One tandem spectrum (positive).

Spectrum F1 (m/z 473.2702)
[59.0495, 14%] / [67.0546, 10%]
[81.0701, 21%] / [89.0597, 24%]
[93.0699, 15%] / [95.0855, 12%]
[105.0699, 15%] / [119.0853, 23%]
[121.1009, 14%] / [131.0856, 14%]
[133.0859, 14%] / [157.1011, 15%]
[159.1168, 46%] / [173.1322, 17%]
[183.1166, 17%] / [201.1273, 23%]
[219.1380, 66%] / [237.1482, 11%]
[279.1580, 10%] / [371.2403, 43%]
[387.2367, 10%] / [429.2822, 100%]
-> Best ion formula, uncertain: C22H42NaO9+. This ion alone may not settle the call. (p = 0.65). Elutes at 291 s.
Annotated peaks: 59.0495 = C3H7O+; 67.0546 = C5H7+; 81.0701 = C6H9+; 89.0597 = C4H9O2+; 93.0699 = C7H9+; 95.0855 = C7H11+; 105.0699 = C8H9+; 119.0853 = C9H11+; 121.1009 = C9H13+; 131.0856 = C10H11+; 157.1011 = C12H13+; 159.1168 = C12H15+; 173.1322 = C13H17+; 183.1166 = C14H15+; 201.1273 = C14H17O+; 219.1380 = C14H19O2+; 237.1482 = C14H21O3+; 279.1580 = C14H24NaO4+; 371.2403 = C18H36NaO6+; 429.2822 = C21H42NaO7+ (loss of CO2)

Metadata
Sample origin: Homo sapiens
Acquired on: Q Exactive
Study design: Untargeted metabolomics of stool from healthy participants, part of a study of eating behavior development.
Sample: method: C18 RP-UHPLC, Q Exactive, positive mode; clinical group: healthy; extract: ethanol-water (9:1); material: stool
Data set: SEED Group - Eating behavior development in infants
